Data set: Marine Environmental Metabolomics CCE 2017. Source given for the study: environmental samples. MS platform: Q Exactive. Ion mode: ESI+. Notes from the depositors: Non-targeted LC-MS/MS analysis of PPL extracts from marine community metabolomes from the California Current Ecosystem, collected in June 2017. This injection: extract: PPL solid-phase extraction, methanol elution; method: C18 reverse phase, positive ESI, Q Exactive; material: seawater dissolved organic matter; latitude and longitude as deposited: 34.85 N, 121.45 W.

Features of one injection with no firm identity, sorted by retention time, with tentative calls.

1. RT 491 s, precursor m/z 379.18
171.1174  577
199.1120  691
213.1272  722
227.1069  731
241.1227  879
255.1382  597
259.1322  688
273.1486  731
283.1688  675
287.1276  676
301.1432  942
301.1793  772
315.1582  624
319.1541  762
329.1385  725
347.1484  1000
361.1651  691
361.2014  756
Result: Reads as calcium adduct ion (CaC16H34NO4Cl+).

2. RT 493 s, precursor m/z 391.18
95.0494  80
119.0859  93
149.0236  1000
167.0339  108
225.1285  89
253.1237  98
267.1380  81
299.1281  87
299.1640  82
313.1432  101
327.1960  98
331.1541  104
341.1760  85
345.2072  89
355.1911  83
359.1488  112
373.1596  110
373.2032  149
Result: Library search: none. Formula: undetermined. Small ions: 119.0859 C9H11+.

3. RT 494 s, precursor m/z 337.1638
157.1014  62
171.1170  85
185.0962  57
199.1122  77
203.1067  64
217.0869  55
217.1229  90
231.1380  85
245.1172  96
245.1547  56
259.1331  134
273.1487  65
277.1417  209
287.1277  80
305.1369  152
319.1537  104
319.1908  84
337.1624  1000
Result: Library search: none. Formula: undetermined. Small ions: 171.1170 C13H15+.

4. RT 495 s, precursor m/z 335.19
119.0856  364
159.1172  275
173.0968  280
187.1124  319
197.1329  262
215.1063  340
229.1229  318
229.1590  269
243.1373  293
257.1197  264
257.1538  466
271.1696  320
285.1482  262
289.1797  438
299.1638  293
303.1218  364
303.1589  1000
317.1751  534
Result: Reads as calcium adduct ion (CaC18H31O3+).

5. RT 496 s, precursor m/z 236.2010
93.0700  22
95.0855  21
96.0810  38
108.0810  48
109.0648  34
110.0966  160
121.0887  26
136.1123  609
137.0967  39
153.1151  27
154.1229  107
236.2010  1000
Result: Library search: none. Formula: undetermined. Small ions: 137.0967 C9H13O+, 136.1123 C9H14N+, 110.0966 C7H12N+, 108.0810 C7H10N+, 96.0810 C6H10N+.

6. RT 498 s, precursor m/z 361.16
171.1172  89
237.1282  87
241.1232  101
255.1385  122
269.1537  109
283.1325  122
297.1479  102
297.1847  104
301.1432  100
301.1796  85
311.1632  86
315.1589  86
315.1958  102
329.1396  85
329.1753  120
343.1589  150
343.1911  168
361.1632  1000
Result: Reads as calcium adduct ion (CaC15H31NO4S+).

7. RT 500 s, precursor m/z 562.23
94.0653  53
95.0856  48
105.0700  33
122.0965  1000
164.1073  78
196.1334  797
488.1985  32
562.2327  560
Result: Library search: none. Formula: undetermined. Small ions: 122.0965 C8H12N+, 94.0653 C6H8N+.

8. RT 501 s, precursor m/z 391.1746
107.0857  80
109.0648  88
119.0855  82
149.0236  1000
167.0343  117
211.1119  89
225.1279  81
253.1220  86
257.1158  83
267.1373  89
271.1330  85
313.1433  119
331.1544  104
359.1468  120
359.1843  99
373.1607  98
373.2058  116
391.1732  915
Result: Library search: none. Formula: undetermined. Small ions: 119.0855 C9H11+, 107.0857 C8H11+.

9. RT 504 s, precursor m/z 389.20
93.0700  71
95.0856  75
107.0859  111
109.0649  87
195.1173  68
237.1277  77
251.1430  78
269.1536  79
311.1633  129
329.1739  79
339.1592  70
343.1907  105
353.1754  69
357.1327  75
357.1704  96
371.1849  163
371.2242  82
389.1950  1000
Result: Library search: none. Formula: undetermined. Small ions: 107.0859 C8H11+, 95.0856 C7H11+, 93.0700 C7H9+.

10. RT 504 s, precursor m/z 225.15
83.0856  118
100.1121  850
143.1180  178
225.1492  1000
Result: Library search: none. Formula: undetermined. Small ions: 83.0856 C6H11+.

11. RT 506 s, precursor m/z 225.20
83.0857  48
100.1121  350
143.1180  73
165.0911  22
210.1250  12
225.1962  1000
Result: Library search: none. Formula: undetermined.

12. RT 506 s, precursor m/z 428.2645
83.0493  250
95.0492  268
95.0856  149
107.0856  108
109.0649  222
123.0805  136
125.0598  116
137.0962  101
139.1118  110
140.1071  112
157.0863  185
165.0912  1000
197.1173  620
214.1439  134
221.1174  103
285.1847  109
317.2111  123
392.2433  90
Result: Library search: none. Formula: undetermined. Small ions: 107.0856 C8H11+, 95.0856 C7H11+.

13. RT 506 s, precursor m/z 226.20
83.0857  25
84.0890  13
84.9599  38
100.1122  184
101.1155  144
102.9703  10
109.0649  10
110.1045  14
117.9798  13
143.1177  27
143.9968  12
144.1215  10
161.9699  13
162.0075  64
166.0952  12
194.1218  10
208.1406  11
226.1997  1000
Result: Best ion formula, uncertain: C13H25N2O+. What was isolated is the M+1 isotope of that ion.

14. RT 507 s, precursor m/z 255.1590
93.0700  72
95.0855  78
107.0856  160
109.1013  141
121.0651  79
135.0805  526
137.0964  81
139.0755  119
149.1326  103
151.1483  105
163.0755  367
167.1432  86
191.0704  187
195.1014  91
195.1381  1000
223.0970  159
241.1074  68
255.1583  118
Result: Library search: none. Formula: undetermined. Small ions: 151.1483 C11H19+, 149.1326 C11H17+, 109.1013 C8H13+, 107.0856 C8H11+, 95.0855 C7H11+, 93.0700 C7H9+.

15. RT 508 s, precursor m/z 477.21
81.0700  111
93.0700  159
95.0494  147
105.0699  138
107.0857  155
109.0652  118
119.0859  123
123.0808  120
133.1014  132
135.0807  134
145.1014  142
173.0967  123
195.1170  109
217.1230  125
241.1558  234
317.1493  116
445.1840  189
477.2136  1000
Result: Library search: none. Formula: undetermined. Small ions: 133.1014 C10H13+, 123.0808 C8H11O+, 119.0859 C9H11+, 109.0652 C7H9O+, 107.0857 C8H11+, 105.0699 C8H9+, 93.0700 C7H9+, 81.0700 C6H9+.
